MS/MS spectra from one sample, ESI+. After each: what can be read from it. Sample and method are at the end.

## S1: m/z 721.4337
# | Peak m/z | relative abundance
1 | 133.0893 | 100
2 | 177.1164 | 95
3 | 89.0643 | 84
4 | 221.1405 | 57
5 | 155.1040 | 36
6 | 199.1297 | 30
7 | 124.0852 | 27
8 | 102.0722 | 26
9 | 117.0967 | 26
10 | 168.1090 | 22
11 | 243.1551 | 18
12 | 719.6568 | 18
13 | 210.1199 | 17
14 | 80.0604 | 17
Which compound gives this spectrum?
Ion formula probably C36H65O14+. This scan alone may not settle the call. Much of the strong signal is not assigned to this ion. Elutes at 250 s.

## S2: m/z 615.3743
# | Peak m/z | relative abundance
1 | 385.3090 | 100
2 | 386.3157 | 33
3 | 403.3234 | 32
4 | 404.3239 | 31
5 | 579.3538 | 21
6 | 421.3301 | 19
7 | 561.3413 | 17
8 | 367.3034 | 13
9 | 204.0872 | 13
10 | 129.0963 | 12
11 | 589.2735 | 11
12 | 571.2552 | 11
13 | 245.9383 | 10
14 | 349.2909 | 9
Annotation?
Ion C32H55O11+, likely [M+H]+ of C32H54O11; structure open. Class: Steroids and steroid derivatives. Elutes at 246 s.
Peak formulas, by exact mass: 579.3538 C32H51O9+; 561.3413 C32H49O8+; 421.3301 C26H45O4+; 403.3234 C26H43O3+; 385.3090 C26H41O2+

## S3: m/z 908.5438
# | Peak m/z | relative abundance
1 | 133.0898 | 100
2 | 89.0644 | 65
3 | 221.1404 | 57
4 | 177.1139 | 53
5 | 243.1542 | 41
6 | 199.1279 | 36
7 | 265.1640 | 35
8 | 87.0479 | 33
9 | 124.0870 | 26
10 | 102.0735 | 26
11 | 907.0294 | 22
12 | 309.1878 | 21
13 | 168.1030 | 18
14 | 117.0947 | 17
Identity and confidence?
Ion formula probably C48H78NO15+. This scan alone may not settle the call. Elutes at 259 s.
Peak formulas, by exact mass: 265.1640 C12H25O6+; 168.1030 C9H14NO2+

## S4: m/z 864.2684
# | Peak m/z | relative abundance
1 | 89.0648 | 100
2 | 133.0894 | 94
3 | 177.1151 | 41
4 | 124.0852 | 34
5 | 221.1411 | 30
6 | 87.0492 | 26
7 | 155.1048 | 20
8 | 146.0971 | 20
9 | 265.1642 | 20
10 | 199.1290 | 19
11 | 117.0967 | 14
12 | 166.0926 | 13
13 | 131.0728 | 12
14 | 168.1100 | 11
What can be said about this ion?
Unknown. Elutes at 257 s.

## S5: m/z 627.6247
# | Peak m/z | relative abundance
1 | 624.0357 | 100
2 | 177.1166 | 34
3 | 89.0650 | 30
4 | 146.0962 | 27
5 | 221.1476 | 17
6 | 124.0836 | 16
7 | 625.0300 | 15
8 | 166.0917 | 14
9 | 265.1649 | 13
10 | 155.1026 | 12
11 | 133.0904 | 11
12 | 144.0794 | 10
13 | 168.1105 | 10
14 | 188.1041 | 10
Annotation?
Unknown. Elutes at 245 s.

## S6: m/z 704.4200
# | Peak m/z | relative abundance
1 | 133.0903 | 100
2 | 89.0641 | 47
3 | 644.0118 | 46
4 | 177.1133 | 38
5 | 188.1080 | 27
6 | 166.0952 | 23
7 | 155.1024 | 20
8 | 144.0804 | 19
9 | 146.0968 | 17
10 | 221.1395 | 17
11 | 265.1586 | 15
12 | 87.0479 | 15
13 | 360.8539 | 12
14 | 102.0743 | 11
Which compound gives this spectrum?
No annotation. Elutes at 249 s.

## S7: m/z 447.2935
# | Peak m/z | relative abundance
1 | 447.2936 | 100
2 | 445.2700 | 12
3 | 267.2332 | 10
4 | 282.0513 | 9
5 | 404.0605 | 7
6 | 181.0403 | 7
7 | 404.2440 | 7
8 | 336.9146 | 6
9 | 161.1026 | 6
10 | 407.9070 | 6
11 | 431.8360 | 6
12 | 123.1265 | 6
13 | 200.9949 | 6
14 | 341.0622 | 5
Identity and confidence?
Ion formula probably C21H44NaO8+. This ion alone may not settle the call. Elutes at 236 s.

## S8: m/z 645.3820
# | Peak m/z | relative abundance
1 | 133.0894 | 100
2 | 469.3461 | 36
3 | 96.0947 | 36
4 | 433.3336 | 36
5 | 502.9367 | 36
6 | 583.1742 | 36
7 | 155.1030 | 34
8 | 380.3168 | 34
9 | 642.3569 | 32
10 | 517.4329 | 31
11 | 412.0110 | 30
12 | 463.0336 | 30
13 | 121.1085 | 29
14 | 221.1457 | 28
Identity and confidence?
Neutral losses: C6H8O6 to 469.3461. Elutes at 233 s.

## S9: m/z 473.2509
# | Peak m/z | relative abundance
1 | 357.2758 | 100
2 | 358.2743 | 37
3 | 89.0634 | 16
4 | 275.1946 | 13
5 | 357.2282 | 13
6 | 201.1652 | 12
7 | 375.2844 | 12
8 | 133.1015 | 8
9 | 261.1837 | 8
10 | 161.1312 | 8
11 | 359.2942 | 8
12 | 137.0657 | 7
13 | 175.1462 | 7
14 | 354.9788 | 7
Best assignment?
No confident match or formula. Elutes at 263 s.

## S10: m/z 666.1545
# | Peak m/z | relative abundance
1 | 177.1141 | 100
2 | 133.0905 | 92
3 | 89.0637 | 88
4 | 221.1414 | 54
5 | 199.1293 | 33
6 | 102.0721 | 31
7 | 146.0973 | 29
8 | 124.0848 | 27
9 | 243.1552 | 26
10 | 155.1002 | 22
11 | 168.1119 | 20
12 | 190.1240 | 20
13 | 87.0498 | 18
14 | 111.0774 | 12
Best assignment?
No confident match or formula. Elutes at 247 s.

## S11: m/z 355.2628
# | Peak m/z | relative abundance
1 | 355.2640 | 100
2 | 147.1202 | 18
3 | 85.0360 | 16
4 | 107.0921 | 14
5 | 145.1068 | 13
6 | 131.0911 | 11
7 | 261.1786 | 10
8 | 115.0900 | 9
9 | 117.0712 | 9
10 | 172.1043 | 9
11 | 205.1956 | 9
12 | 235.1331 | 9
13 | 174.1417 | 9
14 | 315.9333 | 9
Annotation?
Ion formula probably C24H35O2+. Elutes at 240 s.

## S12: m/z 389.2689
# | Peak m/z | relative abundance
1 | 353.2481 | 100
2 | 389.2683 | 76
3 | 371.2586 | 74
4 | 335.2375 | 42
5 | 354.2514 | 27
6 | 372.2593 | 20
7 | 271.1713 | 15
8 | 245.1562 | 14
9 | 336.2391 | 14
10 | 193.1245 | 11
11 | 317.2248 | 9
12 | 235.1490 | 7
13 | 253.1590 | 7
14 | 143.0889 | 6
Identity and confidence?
[M+H-H2O]+ of C24H38O5, probably 7-Ketodeoxycholic acid, CC(CCC(=O)O)C1CCC2C3C(=O)CC4CC(O)CCC4(C)C3CC(O)C12C. Class: Steroids and steroid derivatives. Elutes at 254 s.
Structure candidates, most likely first: 7-Ketodeoxycholic acid, CC(CCC(=O)O)C1CCC2C3C(=O)CC4CC(O)CCC4(C)C3CC(O)C12C as [M+H-H2O]+ (0.71); CC(CCC(=O)O)C1CCC2C3=CCC4CC(O)CCC4(C)C3=CC(O)C21C as [M+H]+ (0.04); something else (0.25)
Peak formulas, by exact mass: 389.2683 precursor; 371.2586 C24H35O3+; 353.2481 C24H33O2+; 335.2375 C24H31O+; 317.2248 C24H29+; 271.1713 C18H23O2+

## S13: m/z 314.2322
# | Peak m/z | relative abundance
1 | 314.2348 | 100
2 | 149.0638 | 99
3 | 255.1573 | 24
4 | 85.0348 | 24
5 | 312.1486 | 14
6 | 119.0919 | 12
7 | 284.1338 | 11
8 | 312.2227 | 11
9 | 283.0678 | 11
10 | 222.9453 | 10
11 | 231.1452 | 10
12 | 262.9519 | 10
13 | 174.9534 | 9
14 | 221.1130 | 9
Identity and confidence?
Ion formula C17H32NO4+; adduct and structure open. This scan alone may not settle the call. Much of the strong signal is not assigned to this ion. Elutes at 239 s.

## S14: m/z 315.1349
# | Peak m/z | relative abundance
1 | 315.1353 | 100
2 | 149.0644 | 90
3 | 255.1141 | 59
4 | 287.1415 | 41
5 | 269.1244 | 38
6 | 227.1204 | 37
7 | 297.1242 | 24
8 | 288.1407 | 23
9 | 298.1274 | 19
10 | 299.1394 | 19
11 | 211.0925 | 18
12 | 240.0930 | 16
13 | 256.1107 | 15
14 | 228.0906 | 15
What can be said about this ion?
Ion C17H19N2O4+, likely [M+H]+ of C17H18N2O4; structure open. Elutes at 229 s.

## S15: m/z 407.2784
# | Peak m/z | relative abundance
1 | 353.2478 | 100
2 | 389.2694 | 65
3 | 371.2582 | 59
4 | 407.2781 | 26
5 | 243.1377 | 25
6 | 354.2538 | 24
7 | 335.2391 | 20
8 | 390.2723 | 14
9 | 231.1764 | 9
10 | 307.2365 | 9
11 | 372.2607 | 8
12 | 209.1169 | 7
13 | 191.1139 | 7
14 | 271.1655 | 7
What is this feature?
[M+H]+ of C24H38O5; best candidate, uncertain: 3-alpha-7-beta-12-keto, CC(CCC(=O)O)C1CCC2C3C(O)CC4CC(O)CCC4(C)C3CC(=O)C12C. Class: Steroids and steroid derivatives. Elutes at 256 s.
Structure candidates for C24H38O5 [M+H]+, most likely first: 3-alpha-7-beta-12-keto, CC(CCC(=O)O)C1CCC2C3C(O)CC4CC(O)CCC4(C)C3CC(=O)C12C (0.55); 3alpha,12beta-Dihydroxy-11-oxo-5beta-cholan-24-oic Acid, CC(CCC(=O)O)C1CCC2C3CCC4CC(O)CCC4(C)C3C(=O)C(O)C12C (0.05); CC(CCC(=O)O)C1CC(=O)C2C3CCC4CC(O)CCC4(C)C3CC(O)C12C (0.04); something else (0.36)
Peak formulas, by exact mass: 407.2781 precursor; 389.2694 C24H37O4+; 371.2582 C24H35O3+; 353.2478 C24H33O2+; 335.2391 C24H31O+; 209.1169 C12H17O3+

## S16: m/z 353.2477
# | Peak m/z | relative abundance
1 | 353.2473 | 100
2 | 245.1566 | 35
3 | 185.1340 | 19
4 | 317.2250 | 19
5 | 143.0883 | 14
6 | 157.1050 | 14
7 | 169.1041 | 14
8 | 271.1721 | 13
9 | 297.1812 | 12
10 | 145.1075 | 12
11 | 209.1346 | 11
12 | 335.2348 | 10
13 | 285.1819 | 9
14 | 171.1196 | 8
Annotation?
Ion formula probably C24H33O2+. Possibly formed in the source. Elutes at 254 s.

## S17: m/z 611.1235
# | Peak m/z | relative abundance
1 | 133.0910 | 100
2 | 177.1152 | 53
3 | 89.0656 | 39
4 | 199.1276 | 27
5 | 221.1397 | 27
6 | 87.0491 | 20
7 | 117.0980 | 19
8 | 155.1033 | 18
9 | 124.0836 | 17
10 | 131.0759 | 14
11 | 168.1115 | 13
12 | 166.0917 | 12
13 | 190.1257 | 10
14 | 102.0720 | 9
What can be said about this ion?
Unknown. Elutes at 244 s.

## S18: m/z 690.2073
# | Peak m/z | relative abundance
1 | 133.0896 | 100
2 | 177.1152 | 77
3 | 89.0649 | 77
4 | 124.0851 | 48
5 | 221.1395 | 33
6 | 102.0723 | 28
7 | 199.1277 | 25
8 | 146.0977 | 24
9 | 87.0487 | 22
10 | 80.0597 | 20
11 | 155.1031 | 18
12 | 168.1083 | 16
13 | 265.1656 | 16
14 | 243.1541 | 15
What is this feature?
Not annotated. Elutes at 257 s.

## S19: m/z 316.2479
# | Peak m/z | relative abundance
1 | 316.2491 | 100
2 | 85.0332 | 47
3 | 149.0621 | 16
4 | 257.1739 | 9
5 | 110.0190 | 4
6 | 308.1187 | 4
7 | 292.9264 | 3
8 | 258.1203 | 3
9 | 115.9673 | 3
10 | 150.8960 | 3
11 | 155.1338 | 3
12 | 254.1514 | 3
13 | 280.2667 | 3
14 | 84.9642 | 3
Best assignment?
Ion formula C17H34NO4+; adduct and structure open. Elutes at 259 s.

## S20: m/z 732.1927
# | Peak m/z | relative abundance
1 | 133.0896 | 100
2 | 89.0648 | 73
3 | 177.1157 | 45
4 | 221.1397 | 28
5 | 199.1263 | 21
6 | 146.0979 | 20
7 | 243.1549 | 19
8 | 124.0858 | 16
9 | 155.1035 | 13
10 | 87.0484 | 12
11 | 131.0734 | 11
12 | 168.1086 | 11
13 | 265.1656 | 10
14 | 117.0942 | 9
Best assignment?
Ion formula probably C37H34NO15+. This scan alone may not settle the call. Elutes at 251 s.

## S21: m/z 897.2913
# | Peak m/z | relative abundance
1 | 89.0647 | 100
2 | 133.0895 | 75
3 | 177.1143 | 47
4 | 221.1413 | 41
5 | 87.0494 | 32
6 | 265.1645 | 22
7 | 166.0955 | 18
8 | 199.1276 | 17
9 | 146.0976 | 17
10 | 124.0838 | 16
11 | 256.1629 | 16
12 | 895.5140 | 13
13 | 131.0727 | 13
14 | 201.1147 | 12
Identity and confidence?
Not annotated. Elutes at 259 s.

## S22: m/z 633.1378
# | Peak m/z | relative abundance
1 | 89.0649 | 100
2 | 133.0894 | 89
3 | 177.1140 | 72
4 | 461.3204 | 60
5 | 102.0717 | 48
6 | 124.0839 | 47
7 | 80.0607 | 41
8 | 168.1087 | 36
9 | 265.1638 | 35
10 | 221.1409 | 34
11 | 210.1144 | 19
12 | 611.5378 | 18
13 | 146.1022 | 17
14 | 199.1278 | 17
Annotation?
Unassigned. Elutes at 246 s.

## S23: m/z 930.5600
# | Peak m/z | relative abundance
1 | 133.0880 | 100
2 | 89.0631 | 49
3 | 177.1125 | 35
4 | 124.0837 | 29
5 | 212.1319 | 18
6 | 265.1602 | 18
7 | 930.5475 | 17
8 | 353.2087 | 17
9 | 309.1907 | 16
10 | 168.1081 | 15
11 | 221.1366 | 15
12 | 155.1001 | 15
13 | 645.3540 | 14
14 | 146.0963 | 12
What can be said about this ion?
Unknown. Elutes at 261 s.

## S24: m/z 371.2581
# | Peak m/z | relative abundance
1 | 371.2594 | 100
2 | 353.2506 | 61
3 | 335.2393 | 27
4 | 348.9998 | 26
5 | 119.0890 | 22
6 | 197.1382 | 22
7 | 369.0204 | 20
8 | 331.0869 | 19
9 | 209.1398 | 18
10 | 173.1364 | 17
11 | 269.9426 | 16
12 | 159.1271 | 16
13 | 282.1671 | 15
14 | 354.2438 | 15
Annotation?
Ion formula C24H35O3+; adduct and structure open. Much of the strong signal is not assigned to this ion. Elutes at 255 s.

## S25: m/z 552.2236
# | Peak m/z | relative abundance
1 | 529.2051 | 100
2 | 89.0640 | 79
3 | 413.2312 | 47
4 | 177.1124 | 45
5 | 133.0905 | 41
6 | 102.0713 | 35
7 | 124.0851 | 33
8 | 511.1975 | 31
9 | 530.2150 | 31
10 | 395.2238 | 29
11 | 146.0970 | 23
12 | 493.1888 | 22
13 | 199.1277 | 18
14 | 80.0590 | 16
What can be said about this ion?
Not annotated. Elutes at 263 s.

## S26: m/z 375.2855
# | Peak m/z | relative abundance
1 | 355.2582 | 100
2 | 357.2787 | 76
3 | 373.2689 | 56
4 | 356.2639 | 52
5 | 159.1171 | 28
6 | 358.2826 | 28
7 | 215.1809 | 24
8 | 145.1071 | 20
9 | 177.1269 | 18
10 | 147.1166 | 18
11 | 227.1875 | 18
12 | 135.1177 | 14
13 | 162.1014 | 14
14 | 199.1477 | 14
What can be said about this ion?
No confident match or formula. Elutes at 265 s.

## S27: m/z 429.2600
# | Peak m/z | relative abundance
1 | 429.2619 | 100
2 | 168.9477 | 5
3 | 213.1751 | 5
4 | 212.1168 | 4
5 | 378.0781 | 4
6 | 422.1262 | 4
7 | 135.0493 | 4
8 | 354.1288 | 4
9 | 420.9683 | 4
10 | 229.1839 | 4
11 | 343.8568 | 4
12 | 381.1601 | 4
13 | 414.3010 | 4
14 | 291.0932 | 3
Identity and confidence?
Ion formula probably C24H38NaO5+. This scan alone may not settle the call. Elutes at 256 s.

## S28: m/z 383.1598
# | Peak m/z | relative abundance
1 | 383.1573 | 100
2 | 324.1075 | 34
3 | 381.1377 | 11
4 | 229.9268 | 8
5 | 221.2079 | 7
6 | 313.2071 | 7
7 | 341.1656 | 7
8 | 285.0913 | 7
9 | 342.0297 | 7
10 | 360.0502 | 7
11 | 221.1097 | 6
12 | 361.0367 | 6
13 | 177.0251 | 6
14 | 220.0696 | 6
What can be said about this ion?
Ion formula C19H24N2NaO5+; adduct and structure open. This ion alone may not settle the call. Elutes at 221 s.

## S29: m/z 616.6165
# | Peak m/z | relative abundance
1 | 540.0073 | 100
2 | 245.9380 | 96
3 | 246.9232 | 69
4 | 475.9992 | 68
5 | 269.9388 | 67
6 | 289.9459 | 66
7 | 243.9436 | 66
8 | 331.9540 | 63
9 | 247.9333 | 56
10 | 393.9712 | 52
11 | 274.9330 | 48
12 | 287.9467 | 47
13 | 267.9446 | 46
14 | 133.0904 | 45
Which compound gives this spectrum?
Likely inorganic or metal-containing ion. Elutes at 244 s.

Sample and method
Organism: Homo sapiens
MS platform: impact
Preparation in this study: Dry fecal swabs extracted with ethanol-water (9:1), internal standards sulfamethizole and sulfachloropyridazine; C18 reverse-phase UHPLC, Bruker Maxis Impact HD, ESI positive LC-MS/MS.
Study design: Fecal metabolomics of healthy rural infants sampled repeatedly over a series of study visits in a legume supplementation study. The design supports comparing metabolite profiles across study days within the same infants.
Run details: extract: ethanol-water (9:1); material: feces; clinical group: healthy; time: day 2; method: C18 reverse phase, ESI positive, Maxis Impact HD
Dataset: Malawi Legume Study
Accession: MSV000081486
